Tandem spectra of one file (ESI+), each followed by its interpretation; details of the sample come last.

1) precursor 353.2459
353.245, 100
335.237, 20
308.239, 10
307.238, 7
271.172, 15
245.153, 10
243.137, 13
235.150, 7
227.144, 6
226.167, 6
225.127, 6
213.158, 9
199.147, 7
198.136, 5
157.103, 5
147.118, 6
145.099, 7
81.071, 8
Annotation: Ion formula probably C24H33O2+. Possibly formed in the source. Retention 4.3 min.

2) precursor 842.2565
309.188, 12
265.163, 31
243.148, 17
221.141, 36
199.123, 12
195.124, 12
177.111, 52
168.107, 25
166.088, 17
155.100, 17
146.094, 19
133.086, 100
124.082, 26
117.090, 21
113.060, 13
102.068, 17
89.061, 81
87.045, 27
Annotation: Low-mass fragments fit 89.061 C4H9O2+, 87.045 C4H7O2+. Retention 4.3 min.

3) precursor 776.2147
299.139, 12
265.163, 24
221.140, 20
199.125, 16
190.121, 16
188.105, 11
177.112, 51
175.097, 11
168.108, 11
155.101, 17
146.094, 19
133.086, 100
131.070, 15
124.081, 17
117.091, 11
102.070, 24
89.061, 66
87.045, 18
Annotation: Low-mass fragments fit 89.061 C4H9O2+, 87.045 C4H7O2+. Retention 4.2 min.

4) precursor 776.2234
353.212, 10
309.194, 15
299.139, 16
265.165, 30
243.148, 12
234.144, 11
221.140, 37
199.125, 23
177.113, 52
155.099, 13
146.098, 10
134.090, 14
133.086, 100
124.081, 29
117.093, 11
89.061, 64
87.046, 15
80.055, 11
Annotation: Ion formula probably C32H42NO21+. This scan alone may not settle the call. Retention 4.3 min.

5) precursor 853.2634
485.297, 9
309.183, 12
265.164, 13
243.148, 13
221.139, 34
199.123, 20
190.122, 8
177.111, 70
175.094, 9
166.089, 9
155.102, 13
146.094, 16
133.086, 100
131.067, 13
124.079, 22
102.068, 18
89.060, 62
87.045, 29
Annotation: Low-mass fragments fit 89.060 C4H9O2+, 87.045 C4H7O2+. Retention 4.3 min.

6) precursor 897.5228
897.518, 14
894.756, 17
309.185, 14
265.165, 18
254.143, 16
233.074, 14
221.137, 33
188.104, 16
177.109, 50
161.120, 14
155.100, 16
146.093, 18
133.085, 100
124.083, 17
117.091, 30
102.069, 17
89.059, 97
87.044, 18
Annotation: Low-mass fragments fit 89.059 C4H9O2+, 87.044 C4H7O2+. Retention 4.3 min.

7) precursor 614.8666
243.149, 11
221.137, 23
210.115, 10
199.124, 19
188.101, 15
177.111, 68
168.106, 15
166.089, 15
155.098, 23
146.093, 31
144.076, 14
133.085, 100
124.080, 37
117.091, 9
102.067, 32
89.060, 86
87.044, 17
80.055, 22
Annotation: Low-mass fragments fit 144.076 C5H10N3O2+, 89.060 C4H9O2+, 87.044 C4H7O2+. Retention 4.3 min.

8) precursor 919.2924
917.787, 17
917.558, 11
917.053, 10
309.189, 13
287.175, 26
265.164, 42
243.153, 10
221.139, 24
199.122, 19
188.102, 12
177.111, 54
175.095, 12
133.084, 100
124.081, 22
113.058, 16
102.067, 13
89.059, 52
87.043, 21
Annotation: Low-mass fragments fit 89.059 C4H9O2+, 87.043 C4H7O2+. Retention 4.3 min.

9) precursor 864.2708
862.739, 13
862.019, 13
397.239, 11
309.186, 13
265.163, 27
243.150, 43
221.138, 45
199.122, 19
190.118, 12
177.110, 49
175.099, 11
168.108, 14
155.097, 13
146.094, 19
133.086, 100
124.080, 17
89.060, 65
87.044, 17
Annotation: Low-mass fragments fit 89.060 C4H9O2+, 87.044 C4H7O2+. Retention 4.3 min.

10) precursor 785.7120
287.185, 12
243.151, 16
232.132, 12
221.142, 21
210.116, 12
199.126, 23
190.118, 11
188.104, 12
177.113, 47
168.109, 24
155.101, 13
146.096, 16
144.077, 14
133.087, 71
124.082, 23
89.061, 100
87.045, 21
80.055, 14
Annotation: Low-mass fragments fit 133.087 C6H13O3+, 89.061 C4H9O2+. Retention 4.2 min.

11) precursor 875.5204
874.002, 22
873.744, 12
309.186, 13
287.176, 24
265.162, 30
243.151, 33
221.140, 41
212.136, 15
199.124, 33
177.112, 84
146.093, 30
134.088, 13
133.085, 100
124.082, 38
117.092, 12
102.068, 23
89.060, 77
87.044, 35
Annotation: Low-mass fragments fit 89.060 C4H9O2+, 87.044 C4H7O2+. Retention 4.3 min.

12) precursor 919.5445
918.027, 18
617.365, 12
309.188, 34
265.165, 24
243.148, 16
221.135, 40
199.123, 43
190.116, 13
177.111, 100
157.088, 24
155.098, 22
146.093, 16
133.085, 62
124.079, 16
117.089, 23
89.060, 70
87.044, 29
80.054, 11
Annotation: Low-mass fragments fit 89.060 C4H9O2+, 87.044 C4H7O2+. Retention 4.3 min.

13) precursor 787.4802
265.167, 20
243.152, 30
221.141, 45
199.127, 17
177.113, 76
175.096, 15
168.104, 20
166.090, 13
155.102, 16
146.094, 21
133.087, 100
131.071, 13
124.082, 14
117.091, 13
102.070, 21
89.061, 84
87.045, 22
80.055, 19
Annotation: Low-mass fragments fit 89.061 C4H9O2+, 87.045 C4H7O2+. Retention 4.2 min.

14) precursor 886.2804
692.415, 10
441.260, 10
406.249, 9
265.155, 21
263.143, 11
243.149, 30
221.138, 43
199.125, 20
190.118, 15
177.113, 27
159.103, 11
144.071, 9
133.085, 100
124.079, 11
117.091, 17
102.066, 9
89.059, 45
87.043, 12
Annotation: Low-mass fragments fit 89.059 C4H9O2+, 87.043 C4H7O2+. Retention 4.3 min.

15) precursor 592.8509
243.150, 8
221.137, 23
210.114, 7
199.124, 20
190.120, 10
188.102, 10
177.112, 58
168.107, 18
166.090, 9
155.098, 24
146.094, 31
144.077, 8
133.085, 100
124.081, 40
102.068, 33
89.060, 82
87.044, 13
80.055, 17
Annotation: Low-mass fragments fit 89.060 C4H9O2+, 87.044 C4H7O2+. Retention 4.3 min.

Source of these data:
Species: Homo sapiens
Acquired on: impact
Material: feces
Method: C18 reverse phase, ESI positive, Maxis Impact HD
Clinical group: healthy
Extract: ethanol-water (9:1)
Time: day 6
Project: Malawi Legume Study
Repository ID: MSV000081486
